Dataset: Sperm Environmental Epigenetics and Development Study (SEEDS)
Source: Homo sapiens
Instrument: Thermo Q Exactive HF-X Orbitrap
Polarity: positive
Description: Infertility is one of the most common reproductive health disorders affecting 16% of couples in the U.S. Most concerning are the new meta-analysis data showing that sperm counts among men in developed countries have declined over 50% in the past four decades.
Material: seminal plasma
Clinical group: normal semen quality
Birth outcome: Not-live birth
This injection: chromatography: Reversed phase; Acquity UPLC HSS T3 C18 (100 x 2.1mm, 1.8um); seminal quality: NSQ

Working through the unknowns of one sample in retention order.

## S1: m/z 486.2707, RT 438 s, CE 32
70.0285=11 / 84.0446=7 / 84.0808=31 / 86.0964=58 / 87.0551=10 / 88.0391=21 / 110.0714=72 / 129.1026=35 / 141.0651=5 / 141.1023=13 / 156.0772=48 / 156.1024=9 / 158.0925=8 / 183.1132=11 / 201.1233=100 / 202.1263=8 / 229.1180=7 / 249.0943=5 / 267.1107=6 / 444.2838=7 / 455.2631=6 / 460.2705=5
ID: Low-mass fragments fit 158.0925 C6H12N3O2+, 156.1024 C8H14NO2+, 156.0772 C6H10N3O2+, 141.1023 C7H13N2O+, 129.1026 C6H13N2O+, 110.0714 C5H8N3+, 88.0391 C3H6NO2+, 87.0551 C3H7N2O+, 86.0964 C5H12N+, 84.0808 C5H10N+, 84.0446 C4H6NO+, 70.0285 C3H4NO+. Tentative formulas, best first: C25H36N5O5+ (88% of fragment height). The spectrum may be mixed.

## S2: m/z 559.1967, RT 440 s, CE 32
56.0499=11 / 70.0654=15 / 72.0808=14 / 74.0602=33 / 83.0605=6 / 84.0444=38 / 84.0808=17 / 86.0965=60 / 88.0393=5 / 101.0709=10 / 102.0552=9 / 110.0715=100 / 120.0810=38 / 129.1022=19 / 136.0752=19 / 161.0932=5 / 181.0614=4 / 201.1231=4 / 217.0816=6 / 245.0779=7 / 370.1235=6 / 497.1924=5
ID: Low-mass fragments fit 129.1022 C6H13N2O+, 120.0810 C8H10N+, 110.0715 C5H8N3+, 102.0552 C4H8NO2+, 101.0709 C4H9N2O+, 86.0965 C5H12N+, 84.0808 C5H10N+, 84.0444 C4H6NO+, 83.0605 C4H7N2+, 74.0602 C3H8NO+, 72.0808 C4H10N+, 70.0654 C4H8N+, 56.0499 C3H6N+. The spectrum may be mixed.

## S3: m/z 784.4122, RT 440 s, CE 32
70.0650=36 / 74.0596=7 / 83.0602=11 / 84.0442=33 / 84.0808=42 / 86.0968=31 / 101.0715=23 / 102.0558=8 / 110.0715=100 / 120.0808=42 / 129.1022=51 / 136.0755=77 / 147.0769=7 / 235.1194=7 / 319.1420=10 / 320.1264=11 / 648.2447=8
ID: Low-mass fragments fit 147.0769 C5H11N2O3+, 136.0755 C8H10NO+, 129.1022 C6H13N2O+, 120.0808 C8H10N+, 110.0715 C5H8N3+, 101.0715 C4H9N2O+, 86.0968 C5H12N+, 84.0808 C5H10N+, 84.0442 C4H6NO+, 83.0602 C4H7N2+, 74.0596 C3H8NO+, 70.0650 C4H8N+. The spectrum may be mixed.

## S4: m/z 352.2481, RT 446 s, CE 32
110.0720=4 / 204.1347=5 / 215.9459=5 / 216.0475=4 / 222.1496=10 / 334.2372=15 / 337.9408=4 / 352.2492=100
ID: Tentative composition C20H34NO4+.
Peaks: 352.2492 = C20H34NO4+ precursor; 334.2372 = C20H32NO3+ loss of H2O; 222.1496 = C13H20NO2+

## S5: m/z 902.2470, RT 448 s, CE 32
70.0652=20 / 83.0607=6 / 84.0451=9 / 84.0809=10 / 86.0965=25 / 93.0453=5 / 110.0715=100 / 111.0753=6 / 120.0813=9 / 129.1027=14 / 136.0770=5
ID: Low-mass fragments fit 129.1027 C6H13N2O+, 120.0813 C8H10N+, 110.0715 C5H8N3+, 93.0453 C5H5N2+, 86.0965 C5H12N+, 84.0809 C5H10N+, 83.0607 C4H7N2+, 70.0652 C4H8N+. The spectrum may be mixed.

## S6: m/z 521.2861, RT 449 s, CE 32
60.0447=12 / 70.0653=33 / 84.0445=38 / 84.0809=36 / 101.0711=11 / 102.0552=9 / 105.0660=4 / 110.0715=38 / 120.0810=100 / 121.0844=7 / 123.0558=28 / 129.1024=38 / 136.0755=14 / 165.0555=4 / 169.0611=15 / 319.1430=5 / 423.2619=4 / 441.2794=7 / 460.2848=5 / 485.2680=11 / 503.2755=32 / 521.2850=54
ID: Tentative composition C27H41N2O8+. This ion alone may not settle the call. The spectrum may be mixed.
Peaks: 521.2850 = C27H41N2O8+ precursor; 503.2755 = C27H39N2O7+ loss of H2O; 169.0611 = C7H9N2O3+; 165.0555 = C9H9O3+; 136.0755 = C8H10NO+; 129.1024 = C6H13N2O+; 123.0558 = C6H7N2O+; 120.0810 = C8H10N+; 105.0660 = C3H9N2O2+; 102.0552 = C4H8NO2+; 101.0711 = C4H9N2O+; 84.0809 = C5H10N+; 84.0445 = C4H6NO+; 70.0653 = C4H8N+; 60.0447 = C2H6NO+

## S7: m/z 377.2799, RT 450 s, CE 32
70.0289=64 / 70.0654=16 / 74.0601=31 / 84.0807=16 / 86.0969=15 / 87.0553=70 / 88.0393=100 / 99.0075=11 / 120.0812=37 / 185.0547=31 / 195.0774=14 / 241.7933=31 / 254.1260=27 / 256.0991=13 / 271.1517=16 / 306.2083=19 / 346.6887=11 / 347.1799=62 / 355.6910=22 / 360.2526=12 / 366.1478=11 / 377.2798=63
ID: Tentative composition C22H37N2O3+. The spectrum may be mixed.
Peaks: 377.2798 = C22H37N2O3+ precursor; 360.2526 = C22H34NO3+ loss of NH3; 195.0774 = C9H11N2O3+; 120.0812 = C8H10N+; 99.0075 = C4H3O3+; 88.0393 = C3H6NO2+; 87.0553 = C3H7N2O+; 86.0969 = C5H12N+; 84.0807 = C5H10N+; 74.0601 = C3H8NO+; 70.0654 = C4H8N+; 70.0289 = C3H4NO+

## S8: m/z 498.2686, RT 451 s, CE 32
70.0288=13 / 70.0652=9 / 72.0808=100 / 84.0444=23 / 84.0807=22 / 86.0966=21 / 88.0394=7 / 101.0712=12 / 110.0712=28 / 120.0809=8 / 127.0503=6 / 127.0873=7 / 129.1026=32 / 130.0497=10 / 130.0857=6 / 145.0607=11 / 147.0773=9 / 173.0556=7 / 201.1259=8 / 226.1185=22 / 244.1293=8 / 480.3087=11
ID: Low-mass fragments fit 173.0556 C6H9N2O4+, 145.0607 C5H9N2O3+, 130.0497 C5H8NO3+, 129.1026 C6H13N2O+, 127.0503 C5H7N2O2+, 120.0809 C8H10N+, 110.0712 C5H8N3+, 101.0712 C4H9N2O+, 88.0394 C3H6NO2+, 86.0966 C5H12N+, 84.0807 C5H10N+, 84.0444 C4H6NO+, 72.0808 C4H10N+, 70.0652 C4H8N+, 70.0288 C3H4NO+. The spectrum may be mixed.

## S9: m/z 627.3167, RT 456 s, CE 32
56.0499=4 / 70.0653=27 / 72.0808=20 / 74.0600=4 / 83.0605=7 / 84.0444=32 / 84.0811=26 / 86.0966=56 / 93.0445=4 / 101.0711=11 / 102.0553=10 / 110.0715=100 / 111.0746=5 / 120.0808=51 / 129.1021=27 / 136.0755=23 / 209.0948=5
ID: Low-mass fragments fit 136.0755 C8H10NO+, 129.1021 C6H13N2O+, 120.0808 C8H10N+, 110.0715 C5H8N3+, 102.0553 C4H8NO2+, 101.0711 C4H9N2O+, 86.0966 C5H12N+, 84.0811 C5H10N+, 84.0444 C4H6NO+, 83.0605 C4H7N2+, 72.0808 C4H10N+, 70.0653 C4H8N+. The spectrum may be mixed.

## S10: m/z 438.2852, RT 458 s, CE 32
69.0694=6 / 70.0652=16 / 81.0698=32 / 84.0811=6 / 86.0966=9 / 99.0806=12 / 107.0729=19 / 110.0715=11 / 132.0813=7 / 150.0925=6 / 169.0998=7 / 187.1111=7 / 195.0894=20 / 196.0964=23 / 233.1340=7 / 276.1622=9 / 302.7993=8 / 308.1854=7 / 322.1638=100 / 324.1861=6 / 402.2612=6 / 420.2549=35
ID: Tentative composition C24H40NO6+. This scan alone may not settle the call. The spectrum may be mixed.

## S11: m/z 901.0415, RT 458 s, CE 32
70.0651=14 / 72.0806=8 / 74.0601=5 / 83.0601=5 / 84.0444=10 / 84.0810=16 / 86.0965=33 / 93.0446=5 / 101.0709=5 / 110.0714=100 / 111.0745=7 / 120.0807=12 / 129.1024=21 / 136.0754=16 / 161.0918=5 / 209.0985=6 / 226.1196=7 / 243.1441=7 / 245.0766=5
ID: Low-mass fragments fit 136.0754 C8H10NO+, 129.1024 C6H13N2O+, 120.0807 C8H10N+, 110.0714 C5H8N3+, 101.0709 C4H9N2O+, 93.0446 C5H5N2+, 86.0965 C5H12N+, 84.0810 C5H10N+, 84.0444 C4H6NO+, 83.0601 C4H7N2+, 72.0806 C4H10N+, 70.0651 C4H8N+. The spectrum may be mixed.

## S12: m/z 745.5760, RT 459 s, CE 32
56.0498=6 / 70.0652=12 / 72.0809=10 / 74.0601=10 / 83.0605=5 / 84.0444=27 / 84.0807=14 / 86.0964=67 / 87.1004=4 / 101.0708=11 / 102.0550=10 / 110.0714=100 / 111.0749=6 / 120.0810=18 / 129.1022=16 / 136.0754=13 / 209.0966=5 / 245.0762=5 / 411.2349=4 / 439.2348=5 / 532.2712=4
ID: Low-mass fragments fit 136.0754 C8H10NO+, 129.1022 C6H13N2O+, 120.0810 C8H10N+, 110.0714 C5H8N3+, 102.0550 C4H8NO2+, 101.0708 C4H9N2O+, 86.0964 C5H12N+, 84.0807 C5H10N+, 84.0444 C4H6NO+, 83.0605 C4H7N2+, 74.0601 C3H8NO+, 72.0809 C4H10N+, 70.0652 C4H8N+, 56.0498 C3H6N+. The spectrum may be mixed.

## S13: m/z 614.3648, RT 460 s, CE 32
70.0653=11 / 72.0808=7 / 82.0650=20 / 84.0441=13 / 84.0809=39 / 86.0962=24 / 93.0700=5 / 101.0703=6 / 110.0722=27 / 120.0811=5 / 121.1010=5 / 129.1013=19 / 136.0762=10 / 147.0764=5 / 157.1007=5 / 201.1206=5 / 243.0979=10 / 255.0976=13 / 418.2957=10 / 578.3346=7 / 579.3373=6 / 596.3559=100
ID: Losses from the precursor: H2O to 596.3559. Low-mass fragments fit 136.0762 C8H10NO+, 93.0700 C7H9+, 86.0962 C5H12N+, 84.0809 C5H10N+, 84.0441 C4H6NO+, 82.0650 C5H8N+, 72.0808 C4H10N+, 70.0653 C4H8N+. Tentative formulas, best first: C30H52N3O10+ (81% of fragment height). The spectrum may be mixed.

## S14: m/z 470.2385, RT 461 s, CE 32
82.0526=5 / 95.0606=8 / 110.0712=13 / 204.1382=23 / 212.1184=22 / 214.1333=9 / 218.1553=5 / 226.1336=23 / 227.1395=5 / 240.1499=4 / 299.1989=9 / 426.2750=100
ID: Low-mass fragments fit 110.0712 C5H8N3+, 95.0606 C5H7N2+. The spectrum may be mixed.

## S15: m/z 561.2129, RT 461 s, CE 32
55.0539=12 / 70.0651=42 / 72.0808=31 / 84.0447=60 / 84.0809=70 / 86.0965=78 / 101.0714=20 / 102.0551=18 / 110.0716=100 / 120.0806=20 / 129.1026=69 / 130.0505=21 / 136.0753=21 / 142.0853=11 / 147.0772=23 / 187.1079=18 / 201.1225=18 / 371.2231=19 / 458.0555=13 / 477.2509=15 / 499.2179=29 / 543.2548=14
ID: Low-mass fragments fit 130.0505 C5H8NO3+, 129.1026 C6H13N2O+, 120.0806 C8H10N+, 110.0716 C5H8N3+, 102.0551 C4H8NO2+, 101.0714 C4H9N2O+, 86.0965 C5H12N+, 84.0809 C5H10N+, 84.0447 C4H6NO+, 72.0808 C4H10N+, 70.0651 C4H8N+, 55.0539 C4H7+.

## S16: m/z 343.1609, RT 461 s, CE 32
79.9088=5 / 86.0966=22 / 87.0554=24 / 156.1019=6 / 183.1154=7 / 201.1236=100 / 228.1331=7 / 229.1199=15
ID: Tentative composition C14H23N4O6+. Possibly formed in the source.
Peaks: 201.1236 = C9H17N2O3+; 156.1019 = C8H14NO2+; 87.0554 = C3H7N2O+; 86.0966 = C5H12N+

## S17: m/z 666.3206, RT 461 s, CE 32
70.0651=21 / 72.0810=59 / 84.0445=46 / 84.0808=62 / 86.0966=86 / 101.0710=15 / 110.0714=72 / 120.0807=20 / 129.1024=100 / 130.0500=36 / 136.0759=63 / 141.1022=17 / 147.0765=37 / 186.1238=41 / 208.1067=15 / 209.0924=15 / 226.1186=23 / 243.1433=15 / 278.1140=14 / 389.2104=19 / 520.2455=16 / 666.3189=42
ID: Low-mass fragments fit 147.0765 C5H11N2O3+, 141.1022 C7H13N2O+, 136.0759 C8H10NO+, 130.0500 C5H8NO3+, 129.1024 C6H13N2O+, 120.0807 C8H10N+, 110.0714 C5H8N3+, 101.0710 C4H9N2O+, 86.0966 C5H12N+, 84.0808 C5H10N+, 84.0445 C4H6NO+, 72.0810 C4H10N+, 70.0651 C4H8N+. The spectrum may be mixed.

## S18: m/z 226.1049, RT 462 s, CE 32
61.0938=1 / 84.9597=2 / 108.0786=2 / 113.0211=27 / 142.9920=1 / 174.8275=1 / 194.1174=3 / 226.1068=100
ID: Tentative formulas, best first: C9H17NNaO4+ (47% of fragment height).

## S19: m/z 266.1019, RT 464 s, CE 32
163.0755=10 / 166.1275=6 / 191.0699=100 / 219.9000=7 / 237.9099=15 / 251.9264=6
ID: Tentative composition C13H16NO5+.
Peaks: 191.0699 = C11H11O3+ loss of C2H5NO2; 163.0755 = C10H11O2+

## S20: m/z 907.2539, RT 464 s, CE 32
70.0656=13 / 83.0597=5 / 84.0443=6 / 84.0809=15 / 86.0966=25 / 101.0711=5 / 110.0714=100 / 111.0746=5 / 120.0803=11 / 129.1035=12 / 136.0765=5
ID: Low-mass fragments fit 120.0803 C8H10N+, 110.0714 C5H8N3+, 101.0711 C4H9N2O+, 86.0966 C5H12N+, 84.0809 C5H10N+, 84.0443 C4H6NO+, 70.0656 C4H8N+. The spectrum may be mixed.

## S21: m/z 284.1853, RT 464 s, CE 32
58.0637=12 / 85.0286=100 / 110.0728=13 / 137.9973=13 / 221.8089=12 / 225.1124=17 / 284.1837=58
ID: Losses from the precursor: C3H9N to 225.1124. Tentative formulas, best first: C15H26NO4+ (63% of fragment height). Under C15H26NO4+: assigned ions: 225.1124 C12H17O4+, 85.0286 C4H5O2+.

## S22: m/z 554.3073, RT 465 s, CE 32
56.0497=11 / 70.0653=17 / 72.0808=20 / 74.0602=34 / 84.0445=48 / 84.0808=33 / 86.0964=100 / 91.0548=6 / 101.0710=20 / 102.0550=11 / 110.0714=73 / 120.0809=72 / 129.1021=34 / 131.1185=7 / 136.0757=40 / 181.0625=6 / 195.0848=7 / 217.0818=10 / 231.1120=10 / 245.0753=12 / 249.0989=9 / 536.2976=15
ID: Tentative formulas, best first: C27H44N3O9+ (93% of fragment height). The first would be C27H43N3O9 as [M+H]+. Under C27H44N3O9+: assigned ions: 536.2976 C27H42N3O8+, 231.1120 C13H15N2O2+, 217.0818 C8H13N2O5+, 136.0757 C8H10NO+, 131.1185 C6H15N2O+, 129.1021 C6H13N2O+, 120.0809 C8H10N+, 110.0714 C5H8N3+, 102.0550 C4H8NO2+, 101.0710 C4H9N2O+, 91.0548 C7H7+, 86.0964 C5H12N+, 84.0808 C5H10N+, 84.0445 C4H6NO+, 74.0602 C3H8NO+, 72.0808 C4H10N+, 70.0653 C4H8N+, 56.0497 C3H6N+. The spectrum may be mixed.
